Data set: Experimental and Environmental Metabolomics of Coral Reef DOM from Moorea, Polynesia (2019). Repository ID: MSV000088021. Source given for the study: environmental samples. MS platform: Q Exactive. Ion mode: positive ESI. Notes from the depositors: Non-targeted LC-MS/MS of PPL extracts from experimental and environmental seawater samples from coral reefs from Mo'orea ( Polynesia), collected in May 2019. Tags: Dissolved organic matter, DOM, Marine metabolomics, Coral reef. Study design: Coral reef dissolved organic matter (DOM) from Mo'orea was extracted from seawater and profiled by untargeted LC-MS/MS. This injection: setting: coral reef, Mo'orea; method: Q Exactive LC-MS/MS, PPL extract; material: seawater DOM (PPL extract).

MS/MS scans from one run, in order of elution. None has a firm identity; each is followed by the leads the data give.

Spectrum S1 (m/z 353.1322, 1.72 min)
(353.135 999) = precursor
(336.153 88)
(336.112 188)
(335.160 135)
(335.124 527) = C16H19N2O6+ loss of H2O
(335.087 123)
(318.100 102)
(317.112 196) = C16H17N2O5+ loss of 2 H2O
(307.130 147) = C15H19N2O5+ loss of CH2O2
(289.117 149) = C12H19NO7+•
What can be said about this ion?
Best ion formula, uncertain: C16H21N2O7+. Confidence 0.60.

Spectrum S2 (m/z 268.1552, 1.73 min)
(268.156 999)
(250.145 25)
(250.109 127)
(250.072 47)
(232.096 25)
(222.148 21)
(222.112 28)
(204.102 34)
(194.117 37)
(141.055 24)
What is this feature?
Likely formula C14H21NO4 ([M+H]+, ion C14H22NO4+).

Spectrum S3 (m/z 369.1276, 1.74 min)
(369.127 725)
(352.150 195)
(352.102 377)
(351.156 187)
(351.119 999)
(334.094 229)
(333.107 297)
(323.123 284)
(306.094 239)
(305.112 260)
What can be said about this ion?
Likely metal adduct ion. Confidence 0.54.

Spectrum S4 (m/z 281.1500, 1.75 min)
(281.151 999) = precursor
(264.121 33)
(264.086 31)
(263.139 198) = C14H19N2O3+ loss of H2O
(263.103 111)
(245.130 156) = C14H17N2O2+ loss of 2 H2O
(235.112 37)
(147.092 23) = C9H11N2+ loss of C5H10O4
(123.079 28)
(111.044 23) = C6H7O2+ loss of C8H14N2O2
Annotation?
Best ion formula, uncertain: C14H21N2O4+. Confidence 0.54.

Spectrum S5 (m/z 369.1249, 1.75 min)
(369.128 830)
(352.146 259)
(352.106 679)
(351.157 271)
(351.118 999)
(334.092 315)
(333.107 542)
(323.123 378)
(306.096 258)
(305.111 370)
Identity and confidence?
Likely metal adduct ion. Confidence 0.54.

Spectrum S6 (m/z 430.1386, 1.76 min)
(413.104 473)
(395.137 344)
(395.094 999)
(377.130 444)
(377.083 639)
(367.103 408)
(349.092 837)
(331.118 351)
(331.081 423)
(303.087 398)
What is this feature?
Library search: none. Formula: undetermined.

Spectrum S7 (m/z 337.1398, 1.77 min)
(337.140 999) = precursor
(320.117 61)
(319.163 52)
(319.129 280) = C16H19N2O5+ loss of H2O
(319.092 85)
(301.118 108) = C16H17N2O4+ loss of 2 H2O
(291.133 76) = C15H19N2O4+ loss of CH2O2
(275.139 55) = C15H19N2O3+ loss of CH2O3
(273.119 45)
(83.049 51) = C5H7O+
What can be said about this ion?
Likely formula C16H20N2O6 ([M+H]+, ion C16H21N2O6+). Confidence 0.75.

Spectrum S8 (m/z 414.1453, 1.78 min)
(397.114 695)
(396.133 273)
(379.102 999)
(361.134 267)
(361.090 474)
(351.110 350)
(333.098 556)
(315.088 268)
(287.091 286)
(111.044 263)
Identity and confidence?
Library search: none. Formula: undetermined. Low-mass fragments fit 111.044 C6H7O2+.

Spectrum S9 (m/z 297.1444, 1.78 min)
(297.145 999) = precursor
(280.121 104)
(279.134 248) = C14H19N2O4+ loss of H2O
(279.098 173)
(262.108 52) = C14H16NO4+ loss of H2O + NH3
(261.123 121) = C14H17N2O3+ loss of 2 H2O
(251.141 51)
(251.105 97)
(235.108 54) = C12H15N2O3+ loss of C2H6O2
(124.076 50) = C7H10NO+ loss of C7H11NO4
Identity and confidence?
Best ion formula, uncertain: C14H21N2O5+. Confidence 0.76.

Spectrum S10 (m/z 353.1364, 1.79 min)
(353.134 999) = precursor
(336.108 231) = C16H18NO7+ loss of NH3
(335.159 120)
(335.124 649) = C16H19N2O6+ loss of H2O
(335.086 132)
(318.100 118)
(317.112 255) = C16H17N2O5+ loss of 2 H2O
(307.127 171)
(291.134 118) = C15H19N2O4+ loss of CH2O3
(289.116 130) = C12H19NO7+•
Annotation?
Best ion formula, uncertain: C16H21N2O7+. Confidence 0.60.

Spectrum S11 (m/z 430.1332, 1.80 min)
(413.107 390) = C18H21O11+ loss of NH3
(395.137 355)
(395.094 999)
(377.129 421)
(377.082 661)
(367.104 340) = C17H19O9+ loss of CH5NO2
(349.093 597) = C17H17O8+ loss of CH7NO3
(331.114 368)
(331.085 360)
(303.086 298) = C16H15O6+ loss of C2H9NO5
Identity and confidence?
Likely formula C18H20O11 ([M+NH4]+, ion C18H24NO11+). Confidence 0.94.

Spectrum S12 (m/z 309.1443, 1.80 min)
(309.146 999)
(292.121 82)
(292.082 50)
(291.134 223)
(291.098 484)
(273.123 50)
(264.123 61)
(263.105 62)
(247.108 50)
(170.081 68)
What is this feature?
Composition C15H21N2O5+; not identified further.

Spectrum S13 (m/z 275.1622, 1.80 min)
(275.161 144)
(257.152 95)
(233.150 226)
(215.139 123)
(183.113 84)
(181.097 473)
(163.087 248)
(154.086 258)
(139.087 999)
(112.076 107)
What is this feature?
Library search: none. Formula: undetermined. Low-mass fragments fit 139.087 C7H11N2O+, 112.076 C6H10NO+.

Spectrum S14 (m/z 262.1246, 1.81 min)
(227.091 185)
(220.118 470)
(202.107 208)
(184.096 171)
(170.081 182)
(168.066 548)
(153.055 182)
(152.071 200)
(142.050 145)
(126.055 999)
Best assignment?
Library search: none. Formula: undetermined.

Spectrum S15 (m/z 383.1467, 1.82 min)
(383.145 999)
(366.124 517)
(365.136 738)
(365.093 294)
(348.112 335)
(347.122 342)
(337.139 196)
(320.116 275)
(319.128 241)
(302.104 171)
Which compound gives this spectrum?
Best ion formula, uncertain: C17H23N2O8+.
